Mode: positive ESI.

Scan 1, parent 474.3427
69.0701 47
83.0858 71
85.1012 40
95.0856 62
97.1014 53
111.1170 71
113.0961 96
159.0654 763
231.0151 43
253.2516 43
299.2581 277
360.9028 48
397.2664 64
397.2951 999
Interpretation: Best ion formula, uncertain: C25H48NO7+. Retention time: 1482 s.
Peak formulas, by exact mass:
  69.0701: C5H9+
  83.0858: C6H11+
  85.1012: C6H13+
  95.0856: C7H11+
  97.1014: C7H13+
  111.1170: C8H15+
  113.0961: C7H13O+
  159.0654: C7H11O4+
  299.2581: C18H35O3+
  397.2951: C23H41O5+

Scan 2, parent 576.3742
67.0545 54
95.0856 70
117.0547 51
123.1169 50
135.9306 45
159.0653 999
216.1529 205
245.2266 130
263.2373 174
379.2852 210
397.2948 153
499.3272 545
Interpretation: [M+NH4]+ of C29H50O10; a weak lead is 2,3-diacetyloxypropyl 9,10-diacetyloxyoctadecanoate, CCCCCCCCC(OC(C)=O)C(CCCCCCCC(=O)OCC(COC(C)=O)OC(C)=O)OC(C)=O or something close to it. Retention time: 1503 s.
Candidates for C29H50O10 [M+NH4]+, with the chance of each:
  2,3-diacetyloxypropyl 9,10-diacetyloxyoctadecanoate, CCCCCCCCC(OC(C)=O)C(CCCCCCCC(=O)OCC(COC(C)=O)OC(C)=O)OC(C)=O (0.30)
  1,3-diacetyloxypropan-2-yl 9,10-diacetyloxyoctadecanoate, CCCCCCCCC(OC(C)=O)C(CCCCCCCC(=O)OC(COC(C)=O)COC(C)=O)OC(C)=O (0.06)
  other (0.64)
Peak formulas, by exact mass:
  67.0545: C5H7+
  95.0856: C7H11+
  117.0547: C5H9O3+
  123.1169: C9H15+
  159.0653: C7H11O4+
  245.2266: C18H29+
  263.2373: C18H31O+
  379.2852: C23H39O4+
  397.2948: C23H41O5+
  499.3272: C27H47O8+

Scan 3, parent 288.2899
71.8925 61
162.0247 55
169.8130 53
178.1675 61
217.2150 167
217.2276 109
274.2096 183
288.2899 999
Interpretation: Best ion formula, uncertain: C17H38NO2+. Retention time: 1432 s.

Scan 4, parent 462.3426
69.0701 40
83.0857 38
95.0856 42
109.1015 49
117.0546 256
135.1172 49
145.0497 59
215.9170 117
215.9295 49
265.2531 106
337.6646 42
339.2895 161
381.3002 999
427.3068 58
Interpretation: Likely formula C24H44O7 ([M+NH4]+, ion C24H48NO7+). Retention time: 1468 s.
Peak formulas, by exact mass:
  69.0701: C5H9+
  95.0856: C7H11+
  109.1015: C8H13+
  117.0546: C5H9O3+
  135.1172: C10H15+
  145.0497: C6H9O4+
  265.2531: C18H33O+
  339.2895: C21H39O3+
  381.3002: C23H41O4+
  427.3068: C24H43O6+

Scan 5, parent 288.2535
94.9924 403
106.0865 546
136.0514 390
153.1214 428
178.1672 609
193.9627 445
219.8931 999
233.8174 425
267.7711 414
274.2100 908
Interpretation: Best ion formula, uncertain: C16H34NO3+. Retention time: 1437 s.

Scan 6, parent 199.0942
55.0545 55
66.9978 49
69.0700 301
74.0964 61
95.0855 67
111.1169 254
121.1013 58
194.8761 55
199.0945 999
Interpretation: Best ion formula, uncertain: C8H16NaO4+. Retention time: 1460 s.
Peak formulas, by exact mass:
  55.0545: C4H7+
  69.0700: C5H9+
  95.0855: C7H11+
  199.0945: precursor

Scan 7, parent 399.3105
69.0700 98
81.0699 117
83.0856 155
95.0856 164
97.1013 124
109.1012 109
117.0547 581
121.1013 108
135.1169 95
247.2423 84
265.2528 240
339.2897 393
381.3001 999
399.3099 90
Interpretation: Best ion formula, uncertain: C23H43O5+. Retention time: 1491 s.
Peak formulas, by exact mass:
  69.0700: C5H9+
  81.0699: C6H9+
  83.0856: C6H11+
  95.0856: C7H11+
  97.1013: C7H13+
  109.1012: C8H13+
  117.0547: C5H9O3+
  121.1013: C9H13+
  135.1169: C10H15+
  247.2423: C18H31+
  265.2528: C18H33O+
  339.2897: C21H39O3+
  381.3001: C23H41O4+
  399.3099: precursor

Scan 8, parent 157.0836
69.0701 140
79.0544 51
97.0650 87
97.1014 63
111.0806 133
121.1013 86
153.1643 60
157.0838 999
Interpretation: Best ion formula, uncertain: C6H14NaO3+. A better scan would help confirm this. Retention time: 1504 s.

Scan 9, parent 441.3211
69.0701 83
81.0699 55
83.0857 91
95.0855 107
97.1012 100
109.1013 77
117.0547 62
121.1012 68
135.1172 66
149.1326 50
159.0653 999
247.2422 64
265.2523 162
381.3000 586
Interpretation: Likely formula C25H44O6 ([M+H]+, ion C25H45O6+). Likely class: Glycerolipids. Retention time: 1464 s.
Peak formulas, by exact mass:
  69.0701: C5H9+
  81.0699: C6H9+
  83.0857: C6H11+
  95.0855: C7H11+
  97.1012: C7H13+
  109.1013: C8H13+
  117.0547: C5H9O3+
  121.1012: C9H13+
  135.1172: C10H15+
  149.1326: C11H17+
  159.0653: C7H11O4+
  247.2422: C18H31+
  265.2523: C18H33O+
  381.3000: C23H41O4+

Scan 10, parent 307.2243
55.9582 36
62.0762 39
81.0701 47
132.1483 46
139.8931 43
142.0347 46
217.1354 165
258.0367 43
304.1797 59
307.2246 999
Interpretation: Ion formula C17H32NaO3+; adduct and structure open. This ion alone may not settle the call. Retention time: 1456 s.

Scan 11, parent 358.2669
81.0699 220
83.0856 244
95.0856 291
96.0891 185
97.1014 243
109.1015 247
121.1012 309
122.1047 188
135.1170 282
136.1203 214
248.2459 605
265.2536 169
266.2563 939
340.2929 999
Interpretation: Ion formula C20H37O5+; adduct and structure open. What was isolated is the M+1 isotope of that ion. Retention time: 1420 s.

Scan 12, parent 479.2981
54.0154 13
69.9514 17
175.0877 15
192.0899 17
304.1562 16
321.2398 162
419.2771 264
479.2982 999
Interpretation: Best ion formula, uncertain: C25H44NaO7+. Retention time: 1481 s.
Peak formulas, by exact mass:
  321.2398: C18H34NaO3+
  419.2771: C23H40NaO5+
  479.2982: precursor

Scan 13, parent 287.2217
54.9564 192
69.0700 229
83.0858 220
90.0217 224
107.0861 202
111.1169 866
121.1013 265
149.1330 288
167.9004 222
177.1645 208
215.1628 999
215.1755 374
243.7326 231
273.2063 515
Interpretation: Likely formula C16H30O4 ([M+H]+, ion C16H31O4+). Retention time: 1511 s.
Peak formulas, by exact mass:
  69.0700: C5H9+
  83.0858: C6H11+
  107.0861: C8H11+
  111.1169: C8H15+
  121.1013: C9H13+
  149.1330: C11H17+
  177.1645: C13H21+
  273.2063: C15H29O4+

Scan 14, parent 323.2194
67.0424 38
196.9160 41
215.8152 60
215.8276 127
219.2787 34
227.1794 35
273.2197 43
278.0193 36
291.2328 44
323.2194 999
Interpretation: Best ion formula, uncertain: C17H32NaO4+. This ion alone may not settle the call. Retention time: 1445 s.

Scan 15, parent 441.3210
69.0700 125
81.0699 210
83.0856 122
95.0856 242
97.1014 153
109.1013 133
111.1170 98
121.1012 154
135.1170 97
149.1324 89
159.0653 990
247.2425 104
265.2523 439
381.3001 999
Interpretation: Likely formula C25H44O6 ([M+H]+, ion C25H45O6+). Likely class: Glycerolipids. Retention time: 1508 s.
Peak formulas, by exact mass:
  69.0700: C5H9+
  81.0699: C6H9+
  83.0856: C6H11+
  95.0856: C7H11+
  97.1014: C7H13+
  109.1013: C8H13+
  111.1170: C8H15+
  121.1012: C9H13+
  135.1170: C10H15+
  149.1324: C11H17+
  159.0653: C7H11O4+
  247.2425: C18H31+
  265.2523: C18H33O+
  381.3001: C23H41O4+

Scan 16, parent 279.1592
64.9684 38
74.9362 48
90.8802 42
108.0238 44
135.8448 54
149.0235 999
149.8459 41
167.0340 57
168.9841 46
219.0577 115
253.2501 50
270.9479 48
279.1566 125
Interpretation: Likely formula C16H22O4 ([M+H]+, ion C16H23O4+). Likely class: Benzene and substituted derivatives. Retention time: 1430 s.
Candidates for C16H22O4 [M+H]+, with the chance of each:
  Diisobutyl phthalate, CC(C)COC(=O)c1ccccc1C(=O)OCC(C)C (0.11)
  Dibutyl phthalate, CCCCOC(=O)c1ccccc1C(=O)OCCCC (0.07)
  Octyl hydrogen phthalate, CCCCCCCCOC(=O)c1ccccc1C(=O)O (0.06)
  2-Methyl butyl propyl phthalate, CCCOC(=O)c1ccccc1C(=O)OCC(C)CC (0.05)
  other (0.71)
Peak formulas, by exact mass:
  149.0235: C8H5O3+
  167.0340: C8H7O4+
  279.1566: precursor

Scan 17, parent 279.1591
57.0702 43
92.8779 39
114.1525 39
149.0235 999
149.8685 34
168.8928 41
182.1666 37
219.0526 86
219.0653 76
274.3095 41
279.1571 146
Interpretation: Likely formula C16H22O4 ([M+H]+, ion C16H23O4+). Likely class: Benzene and substituted derivatives. A better scan would help confirm this. Retention time: 1451 s.
Candidates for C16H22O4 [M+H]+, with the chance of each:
  Dibutyl phthalate, CCCCOC(=O)c1ccccc1C(=O)OCCCC (0.28)
  Diisobutyl phthalate, CC(C)COC(=O)c1ccccc1C(=O)OCC(C)C (0.14)
  MEHP, CCCCC(CC)COC(=O)c1ccccc1C(=O)O (0.04)
  Octyl hydrogen phthalate, CCCCCCCCOC(=O)c1ccccc1C(=O)O (0.04)
  other (0.50)
Peak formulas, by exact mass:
  57.0702: C4H9+
  149.0235: C8H5O3+
  279.1571: precursor

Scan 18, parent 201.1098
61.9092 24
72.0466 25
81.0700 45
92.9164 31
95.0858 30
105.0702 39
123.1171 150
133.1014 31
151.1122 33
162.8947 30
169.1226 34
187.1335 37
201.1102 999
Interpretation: Best ion formula, uncertain: C8H18NaO4+. This spectrum alone may not be enough to confirm it. Retention time: 1426 s.

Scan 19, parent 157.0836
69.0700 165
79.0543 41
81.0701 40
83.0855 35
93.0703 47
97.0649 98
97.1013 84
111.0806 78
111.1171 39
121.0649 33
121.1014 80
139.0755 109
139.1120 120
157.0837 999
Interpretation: Likely formula C6H14O3 ([M+Na]+, ion C6H14NaO3+). Retention time: 1440 s.

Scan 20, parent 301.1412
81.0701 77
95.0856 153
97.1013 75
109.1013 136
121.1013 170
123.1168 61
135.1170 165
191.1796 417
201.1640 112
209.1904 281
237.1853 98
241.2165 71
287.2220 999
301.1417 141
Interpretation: Best ion formula, uncertain: C16H22NaO4+. This ion alone may not settle the call. Some main peaks are unassigned, so the spectrum may be mixed. Retention time: 1461 s.

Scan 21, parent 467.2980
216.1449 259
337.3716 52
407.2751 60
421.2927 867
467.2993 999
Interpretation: Best ion formula, uncertain: C24H44NaO7+. Retention time: 1465 s.
Peak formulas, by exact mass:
  421.2927: C23H42NaO5+
  467.2993: precursor

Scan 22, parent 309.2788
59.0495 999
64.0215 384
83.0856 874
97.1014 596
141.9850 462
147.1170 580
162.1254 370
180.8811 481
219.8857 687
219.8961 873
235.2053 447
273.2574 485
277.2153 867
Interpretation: Best ion formula, uncertain: C20H37O2+. Retention time: 1460 s.

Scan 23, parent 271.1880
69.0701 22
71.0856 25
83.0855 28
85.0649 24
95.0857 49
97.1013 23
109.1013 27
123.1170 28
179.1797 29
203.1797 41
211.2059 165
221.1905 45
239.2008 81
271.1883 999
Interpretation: Small ions: 71.0856 C5H11+, 69.0701 C5H9+. Retention time: 1427 s.

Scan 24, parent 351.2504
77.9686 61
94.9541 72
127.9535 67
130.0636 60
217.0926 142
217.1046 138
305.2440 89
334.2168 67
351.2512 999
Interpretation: Best ion formula, uncertain: C19H36NaO4+. A better scan would help confirm this. Retention time: 1446 s.

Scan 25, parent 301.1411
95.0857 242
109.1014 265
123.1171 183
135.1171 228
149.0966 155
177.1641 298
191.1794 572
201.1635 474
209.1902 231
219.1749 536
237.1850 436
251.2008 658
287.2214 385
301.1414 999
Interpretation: Ion formula C16H22NaO4+; adduct and structure open. This ion alone may not settle the call. Retention time: 1440 s.

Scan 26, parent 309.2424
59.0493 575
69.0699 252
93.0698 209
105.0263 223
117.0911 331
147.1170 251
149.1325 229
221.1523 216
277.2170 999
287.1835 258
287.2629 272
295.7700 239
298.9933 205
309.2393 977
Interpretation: Best ion formula, uncertain: C19H33O3+. Retention time: 1450 s.
Peak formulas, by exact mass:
  59.0493: C3H7O+
  69.0699: C5H9+
  93.0698: C7H9+
  117.0911: C6H13O2+
  147.1170: C11H15+
  149.1325: C11H17+
  277.2170: C18H29O2+
  309.2393: precursor

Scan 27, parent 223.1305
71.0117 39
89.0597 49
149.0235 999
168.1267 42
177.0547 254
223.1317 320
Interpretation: Ion formula C11H20NaO3+; adduct and structure open. This ion alone may not settle the call. Some main peaks are unassigned, so the spectrum may be mixed. Retention time: 1515 s.

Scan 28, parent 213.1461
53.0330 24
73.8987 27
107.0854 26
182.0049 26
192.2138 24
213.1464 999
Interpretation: Ion formula C10H22NaO3+; adduct and structure open. This ion alone may not settle the call. Retention time: 1487 s.

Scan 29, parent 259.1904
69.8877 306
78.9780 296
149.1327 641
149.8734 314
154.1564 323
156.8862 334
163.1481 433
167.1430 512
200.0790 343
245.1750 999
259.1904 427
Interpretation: Best ion formula, uncertain: C14H27O4+. Retention time: 1500 s.
Peak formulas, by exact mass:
  149.1327: C11H17+
  163.1481: C12H19+
  167.1430: C11H19O+
  245.1750: C13H25O4+
  259.1904: precursor

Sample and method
Listed for the study as a whole: Synechococcus, environmental samples
Instrument: Q Exactive HF
Preparation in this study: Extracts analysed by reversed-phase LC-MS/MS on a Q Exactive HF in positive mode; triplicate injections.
Run details: material: marine dissolved organic matter; method: positive mode LC-MS/MS, Q Exactive HF
Study: DOM Interlab-LCMS 2021 - Lab24
Accession: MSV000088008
